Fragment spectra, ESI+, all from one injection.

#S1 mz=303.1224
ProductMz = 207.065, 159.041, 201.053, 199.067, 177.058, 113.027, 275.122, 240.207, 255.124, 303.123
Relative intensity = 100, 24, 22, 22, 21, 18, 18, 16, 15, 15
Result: Tentative composition C17H19O5+. Some main peaks are unassigned, so the spectrum may be mixed. Observed at 240 s.

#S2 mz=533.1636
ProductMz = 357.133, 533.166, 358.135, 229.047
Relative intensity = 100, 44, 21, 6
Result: Tentative composition C24H30NaO12+. This scan alone may not settle the call. Estimated probability 0.74. Observed at 241 s.
Peak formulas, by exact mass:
229.047 C11H10NaO4+
357.133 C20H21O6+
533.166 C24H30NaO12+ (precursor)

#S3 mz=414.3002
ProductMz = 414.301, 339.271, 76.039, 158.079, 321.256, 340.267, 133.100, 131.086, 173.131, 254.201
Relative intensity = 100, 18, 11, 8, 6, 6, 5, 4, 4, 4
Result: Ion formula C26H40NO3+; adduct and structure open. Observed at 242 s.

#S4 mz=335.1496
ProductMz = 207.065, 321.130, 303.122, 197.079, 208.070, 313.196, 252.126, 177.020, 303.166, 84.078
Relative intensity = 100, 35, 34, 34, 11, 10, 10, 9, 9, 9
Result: [M+H]+ of C18H22O6; a weak lead is COC(=O)CCC(C)=CCc1c(O)c2c(c(C)c1OC)COC2=O or something close to it. This scan alone may not settle the call. Estimated probability 0.64. Observed at 242 s.
Peak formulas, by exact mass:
197.079 C10H13O4+
207.065 C11H11O4+
303.122 C17H19O5+
Chance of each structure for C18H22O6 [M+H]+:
COC(=O)CCC(C)=CCc1c(O)c2c(c(C)c1OC)COC2=O (25%)
COc1c(C)c2c(c(O)c1CC=C(C)CC(C)C(=O)O)C(=O)OC2 (3%)
COc1c(C)c2c(c(OC)c1CC=C(C)CCC(=O)O)C(=O)OC2 (3%)
none of these (69%)

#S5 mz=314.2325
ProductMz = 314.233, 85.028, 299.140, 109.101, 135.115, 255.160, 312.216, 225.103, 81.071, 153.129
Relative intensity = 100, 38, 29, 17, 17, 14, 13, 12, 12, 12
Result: Ion formula C17H32NO4+; adduct and structure open. Observed at 243 s.

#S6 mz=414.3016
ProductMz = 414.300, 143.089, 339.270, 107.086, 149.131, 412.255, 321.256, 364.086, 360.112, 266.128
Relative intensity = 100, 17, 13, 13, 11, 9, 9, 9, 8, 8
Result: Tentative composition C26H40NO3+. This scan alone may not settle the call. Observed at 245 s.

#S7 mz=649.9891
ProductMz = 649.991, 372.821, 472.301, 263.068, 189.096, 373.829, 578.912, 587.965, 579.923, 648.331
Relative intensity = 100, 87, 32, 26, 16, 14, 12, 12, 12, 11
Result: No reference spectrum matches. Formula: undetermined. Observed at 247 s.

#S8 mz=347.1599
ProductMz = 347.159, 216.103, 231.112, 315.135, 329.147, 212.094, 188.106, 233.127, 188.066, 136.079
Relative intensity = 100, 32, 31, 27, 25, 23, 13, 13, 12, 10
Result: Tentative composition C18H23N2O5+. Observed at 247 s.

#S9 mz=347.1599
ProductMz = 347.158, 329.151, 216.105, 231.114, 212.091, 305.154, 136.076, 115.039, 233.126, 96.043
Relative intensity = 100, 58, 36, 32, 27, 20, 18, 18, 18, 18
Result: Tentative composition C18H23N2O5+. Observed at 248 s.

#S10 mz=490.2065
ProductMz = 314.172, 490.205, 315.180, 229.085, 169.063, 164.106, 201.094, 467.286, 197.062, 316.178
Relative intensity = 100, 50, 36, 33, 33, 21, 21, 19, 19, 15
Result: Tentative composition C25H32NO9+. Observed at 250 s.

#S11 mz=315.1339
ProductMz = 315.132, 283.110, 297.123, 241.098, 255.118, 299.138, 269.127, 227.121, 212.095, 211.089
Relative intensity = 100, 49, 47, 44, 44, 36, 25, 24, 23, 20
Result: Tentative composition C17H19N2O4+. Observed at 251 s.

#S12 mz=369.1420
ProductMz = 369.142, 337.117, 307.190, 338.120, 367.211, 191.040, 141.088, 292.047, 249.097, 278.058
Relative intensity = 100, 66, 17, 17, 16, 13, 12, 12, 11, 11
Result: Tentative composition C18H22N2NaO5+. Another ion of the same compound would help confirm this. Observed at 252 s.

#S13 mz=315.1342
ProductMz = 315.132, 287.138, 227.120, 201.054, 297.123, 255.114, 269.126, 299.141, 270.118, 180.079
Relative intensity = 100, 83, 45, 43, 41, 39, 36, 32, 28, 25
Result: Tentative composition C17H19N2O4+. Observed at 253 s.

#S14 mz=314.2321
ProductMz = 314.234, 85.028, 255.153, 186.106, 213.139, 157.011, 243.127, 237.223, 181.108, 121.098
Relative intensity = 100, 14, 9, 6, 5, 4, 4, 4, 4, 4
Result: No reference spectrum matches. Formula: undetermined. Low-mass fragments fit 85.028 C4H5O2+. Observed at 254 s.

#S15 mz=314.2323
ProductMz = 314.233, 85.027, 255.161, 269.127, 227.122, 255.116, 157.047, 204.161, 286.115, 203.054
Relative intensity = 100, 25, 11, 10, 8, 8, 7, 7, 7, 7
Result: Tentative composition C17H32NO4+. Observed at 255 s.

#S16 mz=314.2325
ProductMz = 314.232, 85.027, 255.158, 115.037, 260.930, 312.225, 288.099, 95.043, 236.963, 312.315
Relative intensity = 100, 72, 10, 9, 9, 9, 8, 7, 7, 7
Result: Tentative composition C17H32NO4+. Observed at 257 s.

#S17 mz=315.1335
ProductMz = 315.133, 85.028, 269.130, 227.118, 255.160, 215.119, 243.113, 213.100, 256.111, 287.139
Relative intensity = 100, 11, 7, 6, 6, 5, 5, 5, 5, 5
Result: Likely formula C17H18N2O4 ([M+H]+, ion C17H19N2O4+). Observed at 260 s.

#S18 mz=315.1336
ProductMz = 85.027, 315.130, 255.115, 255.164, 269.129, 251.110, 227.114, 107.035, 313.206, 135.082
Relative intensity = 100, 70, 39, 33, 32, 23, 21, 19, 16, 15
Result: Likely formula C17H18N2O4 ([M+H]+, ion C17H19N2O4+). Observed at 262 s.

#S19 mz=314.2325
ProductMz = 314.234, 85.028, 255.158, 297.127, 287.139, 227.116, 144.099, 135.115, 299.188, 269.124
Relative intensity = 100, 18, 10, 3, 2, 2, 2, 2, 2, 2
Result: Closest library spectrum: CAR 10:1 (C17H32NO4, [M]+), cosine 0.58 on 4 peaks; too weak to name it. Formula candidates: C17H32NO4+ 0.08. Neutral losses: C3H9N to 255.158. Low-mass fragments fit 85.028 C4H5O2+. Observed at 262 s.

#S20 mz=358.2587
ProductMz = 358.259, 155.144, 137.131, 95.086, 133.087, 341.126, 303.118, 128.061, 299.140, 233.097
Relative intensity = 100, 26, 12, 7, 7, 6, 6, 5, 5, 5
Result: Tentative composition C19H36NO5+. This scan alone may not settle the call. Observed at 263 s.

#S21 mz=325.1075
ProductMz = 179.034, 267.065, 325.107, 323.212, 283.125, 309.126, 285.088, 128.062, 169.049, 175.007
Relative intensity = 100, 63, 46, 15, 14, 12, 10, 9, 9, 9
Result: Ion formula C19H17O5+; adduct and structure open. This scan alone may not settle the call. Observed at 267 s.

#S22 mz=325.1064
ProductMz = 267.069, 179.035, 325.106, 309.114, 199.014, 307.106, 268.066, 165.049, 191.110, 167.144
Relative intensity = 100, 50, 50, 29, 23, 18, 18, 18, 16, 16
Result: Tentative composition C19H17O5+. Some main peaks are unassigned, so the spectrum may be mixed. Observed at 268 s.

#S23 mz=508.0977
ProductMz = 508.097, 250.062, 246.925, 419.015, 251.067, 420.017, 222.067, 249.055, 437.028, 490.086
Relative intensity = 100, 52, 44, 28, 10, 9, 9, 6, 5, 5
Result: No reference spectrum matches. Formula: undetermined. Observed at 269 s.

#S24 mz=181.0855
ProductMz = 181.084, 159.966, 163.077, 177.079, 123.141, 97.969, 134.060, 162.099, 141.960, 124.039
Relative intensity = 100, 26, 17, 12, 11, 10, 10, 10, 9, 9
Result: Tentative composition C10H13O3+. Observed at 270 s.

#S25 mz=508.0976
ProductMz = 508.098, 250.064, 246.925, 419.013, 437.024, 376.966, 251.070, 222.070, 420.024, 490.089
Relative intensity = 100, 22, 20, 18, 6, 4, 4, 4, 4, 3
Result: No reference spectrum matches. Formula: undetermined. Observed at 271 s.

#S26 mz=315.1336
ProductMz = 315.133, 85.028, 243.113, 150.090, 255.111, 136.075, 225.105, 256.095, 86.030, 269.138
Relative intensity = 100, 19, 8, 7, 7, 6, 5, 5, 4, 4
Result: Likely formula C17H18N2O4 ([M+H]+, ion C17H19N2O4+). Estimated probability 0.72. Observed at 275 s.
Peak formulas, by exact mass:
85.028 C4H5O2+
136.075 C8H10NO+
150.090 C9H12NO+
255.111 C15H15N2O2+
256.095 C15H14NO3+
315.133 C17H19N2O4+ (precursor)

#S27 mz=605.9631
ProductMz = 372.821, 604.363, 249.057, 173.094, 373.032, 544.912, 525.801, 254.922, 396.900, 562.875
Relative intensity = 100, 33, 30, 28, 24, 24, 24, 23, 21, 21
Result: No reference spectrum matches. Formula: undetermined. Observed at 275 s.

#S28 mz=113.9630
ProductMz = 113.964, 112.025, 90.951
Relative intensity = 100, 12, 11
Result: Probably not a sample metabolite as such: iron adduct ion, FeC2H4NO+. This scan alone may not settle the call. Estimated probability 0.94. Observed at 277 s.

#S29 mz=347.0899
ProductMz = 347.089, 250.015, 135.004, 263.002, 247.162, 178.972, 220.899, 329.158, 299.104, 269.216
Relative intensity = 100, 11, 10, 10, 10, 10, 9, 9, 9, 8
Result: Tentative composition C19H16NaO5+. Another ion of the same compound would help confirm this. Observed at 279 s.

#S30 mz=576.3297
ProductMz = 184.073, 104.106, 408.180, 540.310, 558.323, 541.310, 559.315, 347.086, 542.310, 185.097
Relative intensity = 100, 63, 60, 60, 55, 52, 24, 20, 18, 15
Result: Tentative composition C28H51NO9P+. Observed at 280 s.

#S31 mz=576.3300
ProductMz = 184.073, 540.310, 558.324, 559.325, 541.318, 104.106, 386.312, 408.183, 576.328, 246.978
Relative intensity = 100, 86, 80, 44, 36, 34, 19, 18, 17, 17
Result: Ion formula C28H51NO9P+; adduct and structure open. This scan alone may not settle the call. Observed at 281 s.

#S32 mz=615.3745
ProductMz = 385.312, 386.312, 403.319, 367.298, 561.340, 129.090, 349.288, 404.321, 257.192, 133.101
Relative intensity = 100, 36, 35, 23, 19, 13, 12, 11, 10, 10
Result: Ion formula C32H55O11+; adduct and structure open. This scan alone may not settle the call. Observed at 282 s.

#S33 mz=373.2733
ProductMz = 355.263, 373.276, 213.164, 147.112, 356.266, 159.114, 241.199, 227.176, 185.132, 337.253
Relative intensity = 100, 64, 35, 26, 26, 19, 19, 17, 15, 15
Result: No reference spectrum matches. Formula: undetermined. Low-mass fragments fit 147.112 C6H15N2O2+. Observed at 282 s.

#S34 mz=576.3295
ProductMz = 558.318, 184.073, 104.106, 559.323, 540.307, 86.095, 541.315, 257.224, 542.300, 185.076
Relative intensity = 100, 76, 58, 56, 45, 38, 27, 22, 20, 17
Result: Tentative composition C28H51NO9P+. Estimated probability 0.59. Observed at 283 s.
Peak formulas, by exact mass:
86.095 C5H12N+
104.106 C5H14NO+
184.073 C5H15NO4P+
540.307 C28H47NO7P+
541.315 C28H48NO7P+•
558.318 C28H49NO8P+
559.323 C28H50NO8P+•

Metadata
Sample origin: Homo sapiens
Acquired on: maXis 4G
Preparation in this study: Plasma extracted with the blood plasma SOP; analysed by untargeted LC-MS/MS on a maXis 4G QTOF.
Clinical group: liver cirrhosis
Material: blood plasma
Project: Nobel twin study blood plasma
Repository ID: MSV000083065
